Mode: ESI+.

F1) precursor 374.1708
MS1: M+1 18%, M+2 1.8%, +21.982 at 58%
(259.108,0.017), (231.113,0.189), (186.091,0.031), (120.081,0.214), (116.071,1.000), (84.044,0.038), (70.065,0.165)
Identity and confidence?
Tentatively O=C1CCC(C(=O)NC(Cc2ccccc2)C(=O)N2CCCC2C(=O)O)N1 or a related isomer (C19H23N3O5, [M+H]+). Retention time: 8.3 min. Energy setting: 32.
Structure candidates, most likely first: O=C1CCC(C(=O)NC(Cc2ccccc2)C(=O)N2CCCC2C(=O)O)N1 as [M+H]+ 0.62 | Glu-Phe-Pro, NC(CCC(=O)O)C(=O)NC(Cc1ccccc1)C(=O)N1CCCC1C(=O)O as [M+H-H2O]+ 0.08 | something else 0.30

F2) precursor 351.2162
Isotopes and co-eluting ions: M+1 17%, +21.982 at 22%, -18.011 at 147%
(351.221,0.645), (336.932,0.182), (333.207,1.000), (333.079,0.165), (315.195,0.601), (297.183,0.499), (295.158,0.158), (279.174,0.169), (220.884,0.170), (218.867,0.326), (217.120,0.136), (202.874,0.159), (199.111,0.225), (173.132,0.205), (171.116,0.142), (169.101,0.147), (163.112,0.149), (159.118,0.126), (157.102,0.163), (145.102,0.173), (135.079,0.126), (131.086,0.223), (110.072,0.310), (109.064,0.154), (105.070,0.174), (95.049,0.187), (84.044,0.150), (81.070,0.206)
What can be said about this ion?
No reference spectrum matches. Formula: undetermined. Precursor loses H2O to 333.207, 2 H2O to 315.195. Small ions: 131.086 C10H11+, 110.072 C5H8N3+, 81.070 C6H9+. Retention time: 8.3 min. Energy setting: 32.

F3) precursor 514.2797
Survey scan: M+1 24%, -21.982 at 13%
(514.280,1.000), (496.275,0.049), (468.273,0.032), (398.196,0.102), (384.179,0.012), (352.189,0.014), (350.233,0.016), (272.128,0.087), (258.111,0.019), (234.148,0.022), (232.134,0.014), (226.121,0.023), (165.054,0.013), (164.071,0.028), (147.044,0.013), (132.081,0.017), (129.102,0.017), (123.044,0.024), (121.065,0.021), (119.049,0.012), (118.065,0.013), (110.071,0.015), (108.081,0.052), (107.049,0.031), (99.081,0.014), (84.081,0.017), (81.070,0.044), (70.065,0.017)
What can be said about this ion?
Ion formula probably C29H40NO7+. Retention time: 8.3 min. Energy setting: 32.

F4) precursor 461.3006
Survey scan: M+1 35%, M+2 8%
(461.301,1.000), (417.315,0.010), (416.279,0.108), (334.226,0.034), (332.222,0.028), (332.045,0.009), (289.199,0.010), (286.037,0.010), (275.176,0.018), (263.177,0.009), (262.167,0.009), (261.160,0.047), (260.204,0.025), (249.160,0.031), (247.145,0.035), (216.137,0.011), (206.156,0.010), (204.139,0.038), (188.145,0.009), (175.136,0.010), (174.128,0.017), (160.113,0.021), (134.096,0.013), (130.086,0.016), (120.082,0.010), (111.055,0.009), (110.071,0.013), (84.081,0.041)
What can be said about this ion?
Ion formula probably C26H41N2O5+. Retention time: 8.3 min. Energy setting: 32.

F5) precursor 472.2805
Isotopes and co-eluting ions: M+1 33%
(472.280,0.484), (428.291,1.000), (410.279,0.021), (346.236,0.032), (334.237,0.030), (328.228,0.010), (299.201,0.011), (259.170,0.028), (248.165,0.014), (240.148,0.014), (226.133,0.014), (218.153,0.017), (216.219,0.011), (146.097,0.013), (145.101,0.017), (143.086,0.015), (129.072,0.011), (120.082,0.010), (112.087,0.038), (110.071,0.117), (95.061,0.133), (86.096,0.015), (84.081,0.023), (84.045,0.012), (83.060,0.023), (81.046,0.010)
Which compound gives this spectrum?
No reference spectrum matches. Formula: undetermined. Precursor loses CO2 to 428.291. Small ions: 110.071 C5H8N3+, 95.061 C5H7N2+. Retention time: 8.3 min. Energy setting: 32.

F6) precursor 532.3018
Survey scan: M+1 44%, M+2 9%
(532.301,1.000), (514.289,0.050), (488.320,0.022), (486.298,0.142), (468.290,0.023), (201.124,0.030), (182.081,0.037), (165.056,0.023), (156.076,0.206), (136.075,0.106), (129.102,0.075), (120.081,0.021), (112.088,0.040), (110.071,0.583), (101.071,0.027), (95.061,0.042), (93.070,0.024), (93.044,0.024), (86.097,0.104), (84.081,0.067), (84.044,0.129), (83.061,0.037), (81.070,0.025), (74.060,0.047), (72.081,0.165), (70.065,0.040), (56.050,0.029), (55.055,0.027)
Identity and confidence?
Likely formula C28H41N3O7 ([M+H]+, ion C28H42N3O7+). This scan alone may not settle the call. Retention time: 8.3 min. Energy setting: 32.
Structure candidates for C28H41N3O7 [M+H]+, most likely first: CCC=CCC(O)C=CC1OC(C(O)CC=CCC=CCCC(=O)NC(Cc2cnc[nH]2)C(=O)O)CC1O (in silico) 0.11 | something else 0.89

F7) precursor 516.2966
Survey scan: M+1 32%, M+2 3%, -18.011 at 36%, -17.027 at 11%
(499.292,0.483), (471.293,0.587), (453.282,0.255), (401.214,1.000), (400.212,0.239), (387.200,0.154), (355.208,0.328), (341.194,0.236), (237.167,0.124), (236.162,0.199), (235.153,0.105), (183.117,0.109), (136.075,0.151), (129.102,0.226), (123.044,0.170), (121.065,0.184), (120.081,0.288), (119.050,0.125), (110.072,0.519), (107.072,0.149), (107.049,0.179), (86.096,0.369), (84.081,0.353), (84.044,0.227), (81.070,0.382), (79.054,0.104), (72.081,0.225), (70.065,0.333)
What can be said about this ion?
Likely formula C29H41NO7 ([M+H]+, ion C29H42NO7+). This scan alone may not settle the call. Retention time: 8.3 min. Energy setting: 32.

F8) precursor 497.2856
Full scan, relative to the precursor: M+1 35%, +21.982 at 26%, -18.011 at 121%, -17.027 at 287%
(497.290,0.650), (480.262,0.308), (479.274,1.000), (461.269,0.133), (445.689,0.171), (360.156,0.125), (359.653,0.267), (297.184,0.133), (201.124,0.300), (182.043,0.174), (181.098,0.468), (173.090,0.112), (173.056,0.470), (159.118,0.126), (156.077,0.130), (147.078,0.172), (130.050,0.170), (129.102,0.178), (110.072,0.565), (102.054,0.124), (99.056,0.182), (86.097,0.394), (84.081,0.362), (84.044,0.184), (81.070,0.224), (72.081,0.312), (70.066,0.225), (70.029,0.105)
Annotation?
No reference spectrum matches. Formula: undetermined. Precursor loses H2O to 479.274. Small ions: 173.056 C6H9N2O4+, 110.072 C5H8N3+, 86.097 C5H12N+. Retention time: 8.3 min. Energy setting: 32.

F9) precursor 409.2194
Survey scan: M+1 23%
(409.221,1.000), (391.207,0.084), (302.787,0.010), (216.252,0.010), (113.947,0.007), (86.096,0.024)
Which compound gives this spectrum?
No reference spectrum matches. Tentative formulas, best first: C17H33N2O9+, score 0.18. Small ions: 86.096 C5H12N+. Retention time: 8.3 min. Energy setting: 32.

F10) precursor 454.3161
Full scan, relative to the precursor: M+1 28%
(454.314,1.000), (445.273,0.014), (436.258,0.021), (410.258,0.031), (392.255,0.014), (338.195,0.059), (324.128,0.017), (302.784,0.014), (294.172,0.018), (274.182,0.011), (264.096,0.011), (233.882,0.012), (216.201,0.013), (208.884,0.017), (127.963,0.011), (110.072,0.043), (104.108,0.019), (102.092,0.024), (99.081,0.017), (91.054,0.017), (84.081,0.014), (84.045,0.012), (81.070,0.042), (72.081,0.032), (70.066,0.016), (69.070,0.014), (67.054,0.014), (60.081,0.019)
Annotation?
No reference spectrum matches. Formula: undetermined. Small ions: 102.092 C5H12NO+, 81.070 C6H9+, 72.081 C4H10N+. Retention time: 8.4 min. Energy setting: 32.

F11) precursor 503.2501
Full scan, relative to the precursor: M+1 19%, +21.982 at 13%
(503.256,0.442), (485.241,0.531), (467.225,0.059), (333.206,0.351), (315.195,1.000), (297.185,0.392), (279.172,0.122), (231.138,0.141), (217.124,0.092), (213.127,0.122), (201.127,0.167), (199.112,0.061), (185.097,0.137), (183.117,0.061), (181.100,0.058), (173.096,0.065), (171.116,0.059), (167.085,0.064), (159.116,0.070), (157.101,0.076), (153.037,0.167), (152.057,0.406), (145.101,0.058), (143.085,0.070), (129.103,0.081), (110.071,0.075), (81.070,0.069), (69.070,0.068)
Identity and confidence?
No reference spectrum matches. Formula: undetermined. Small ions: 159.116 C12H15+, 157.101 C12H13+, 110.071 C5H8N3+. Retention time: 8.4 min. Energy setting: 32.

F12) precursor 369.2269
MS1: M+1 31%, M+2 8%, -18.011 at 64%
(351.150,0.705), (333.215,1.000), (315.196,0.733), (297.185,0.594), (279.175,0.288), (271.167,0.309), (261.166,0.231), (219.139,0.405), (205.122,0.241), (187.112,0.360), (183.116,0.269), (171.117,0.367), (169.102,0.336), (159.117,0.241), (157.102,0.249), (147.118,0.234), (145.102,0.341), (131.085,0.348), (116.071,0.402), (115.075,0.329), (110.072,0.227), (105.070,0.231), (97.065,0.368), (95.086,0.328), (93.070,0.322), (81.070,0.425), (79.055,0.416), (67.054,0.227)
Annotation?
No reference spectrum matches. Formula: undetermined. Precursor loses 3 H2O to 315.196. Small ions: 116.071 C5H10NO2+, 81.070 C6H9+, 79.055 C6H7+. Retention time: 8.4 min. Energy setting: 32.

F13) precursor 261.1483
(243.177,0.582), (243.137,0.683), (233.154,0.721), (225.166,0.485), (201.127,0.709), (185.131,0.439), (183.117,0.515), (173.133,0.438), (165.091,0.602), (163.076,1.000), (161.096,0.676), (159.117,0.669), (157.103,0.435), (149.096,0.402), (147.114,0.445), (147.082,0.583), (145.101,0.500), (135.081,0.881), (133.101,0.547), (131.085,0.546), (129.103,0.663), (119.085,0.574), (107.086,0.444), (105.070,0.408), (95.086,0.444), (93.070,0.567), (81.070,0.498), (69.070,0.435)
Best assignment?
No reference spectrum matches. Formula: undetermined. Precursor loses H2O to 243.137, CO to 233.154, C2H4O2 to 201.127. Small ions: 159.117 C12H15+, 135.081 C9H11O+, 129.103 C6H13N2O+. The spectrum may be mixed. Retention time: 8.4 min. Energy setting: 32.

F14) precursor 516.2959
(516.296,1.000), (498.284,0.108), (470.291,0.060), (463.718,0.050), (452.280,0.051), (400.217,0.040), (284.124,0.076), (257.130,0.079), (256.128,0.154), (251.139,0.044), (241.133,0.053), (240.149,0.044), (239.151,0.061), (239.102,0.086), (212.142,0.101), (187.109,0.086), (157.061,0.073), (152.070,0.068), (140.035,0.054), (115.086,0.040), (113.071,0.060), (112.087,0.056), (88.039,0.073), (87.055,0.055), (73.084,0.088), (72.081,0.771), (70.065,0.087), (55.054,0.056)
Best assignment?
Ion formula probably C29H42NO7+. The spectrum may be mixed. Retention time: 8.4 min. Energy setting: 32.
Structure candidates for C29H41NO7 [M+H]+, most likely first: CCC(C)C(C(=O)O)N1Cc2c(cc(O)c3c2OC2(C3)C(C)CCC3C(C)(C)C(O)C(O)CC32C)C1=O 0.12 | something else 0.88

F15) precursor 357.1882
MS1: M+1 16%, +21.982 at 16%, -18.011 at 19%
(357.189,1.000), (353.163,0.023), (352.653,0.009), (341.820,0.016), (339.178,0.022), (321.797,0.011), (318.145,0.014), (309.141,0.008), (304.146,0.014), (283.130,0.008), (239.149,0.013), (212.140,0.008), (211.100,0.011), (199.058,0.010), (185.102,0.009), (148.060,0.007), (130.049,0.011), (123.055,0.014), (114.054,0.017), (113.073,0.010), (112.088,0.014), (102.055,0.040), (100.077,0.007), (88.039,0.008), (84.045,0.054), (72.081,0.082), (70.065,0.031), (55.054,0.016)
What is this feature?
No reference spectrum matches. Formula: undetermined. Precursor loses H2O to 339.178. Small ions: 102.055 C4H8NO2+, 84.045 C4H6NO+, 72.081 C4H10N+. Retention time: 8.4 min. Energy setting: 32.

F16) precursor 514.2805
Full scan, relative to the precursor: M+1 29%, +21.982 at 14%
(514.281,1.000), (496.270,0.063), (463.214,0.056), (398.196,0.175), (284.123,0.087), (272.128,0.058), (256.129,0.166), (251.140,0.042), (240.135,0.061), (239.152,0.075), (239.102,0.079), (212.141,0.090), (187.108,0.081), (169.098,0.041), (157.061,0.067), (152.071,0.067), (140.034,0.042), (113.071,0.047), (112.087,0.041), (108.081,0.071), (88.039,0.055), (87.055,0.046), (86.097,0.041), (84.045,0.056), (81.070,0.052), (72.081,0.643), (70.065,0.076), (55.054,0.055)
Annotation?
Ion formula probably C29H40NO7+. This scan alone may not settle the call. Retention time: 8.4 min. Energy setting: 32.

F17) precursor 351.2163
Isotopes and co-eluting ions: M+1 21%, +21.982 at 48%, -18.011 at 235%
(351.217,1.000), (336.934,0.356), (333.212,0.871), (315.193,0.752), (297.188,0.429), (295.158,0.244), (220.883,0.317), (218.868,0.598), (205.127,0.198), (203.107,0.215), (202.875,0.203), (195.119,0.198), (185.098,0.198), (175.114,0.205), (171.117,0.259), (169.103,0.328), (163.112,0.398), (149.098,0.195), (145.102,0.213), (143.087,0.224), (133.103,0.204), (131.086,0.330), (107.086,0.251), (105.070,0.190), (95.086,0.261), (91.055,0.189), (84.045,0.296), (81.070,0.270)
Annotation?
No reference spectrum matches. Formula: undetermined. Small ions: 163.112 C11H15O+, 131.086 C10H11+, 84.045 C4H6NO+. Retention time: 8.4 min. Energy setting: 32.

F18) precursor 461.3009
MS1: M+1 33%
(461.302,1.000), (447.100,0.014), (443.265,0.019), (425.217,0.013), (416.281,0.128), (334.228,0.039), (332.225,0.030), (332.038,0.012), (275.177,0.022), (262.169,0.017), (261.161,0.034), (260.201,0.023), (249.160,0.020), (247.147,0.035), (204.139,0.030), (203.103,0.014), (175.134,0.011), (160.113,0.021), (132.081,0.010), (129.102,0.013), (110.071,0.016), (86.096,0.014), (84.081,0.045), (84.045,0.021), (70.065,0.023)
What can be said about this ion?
Ion formula probably C26H41N2O5+. Retention time: 8.4 min. Energy setting: 32.

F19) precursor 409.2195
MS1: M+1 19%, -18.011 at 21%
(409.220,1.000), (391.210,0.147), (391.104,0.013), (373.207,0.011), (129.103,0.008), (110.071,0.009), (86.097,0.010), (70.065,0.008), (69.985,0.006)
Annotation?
Ion formula probably C20H34NaO7+. This scan alone may not settle the call. Retention time: 8.4 min. Energy setting: 32.
Structure candidates for C20H34O7 [M+Na]+, most likely first: Rhodojaponin VI, CC1(O)CC23CC(O)C4(O)C(C(O)C(O)C4(C)C)C(C)(O)C2CCC1C3O 0.10 | Kalmitoxin I, CC1(O)CC23C(O)C1CCC2C(C)(O)C1CC(O)C(C)(C)C1(O)C(O)C3O 0.04 | something else 0.86

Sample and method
Source: Homo sapiens
Mass spectrometer: Thermo Q Exactive HF-X Orbitrap
Birth outcome: Not-live birth
Material: seminal plasma
Clinical group: low semen quality
Run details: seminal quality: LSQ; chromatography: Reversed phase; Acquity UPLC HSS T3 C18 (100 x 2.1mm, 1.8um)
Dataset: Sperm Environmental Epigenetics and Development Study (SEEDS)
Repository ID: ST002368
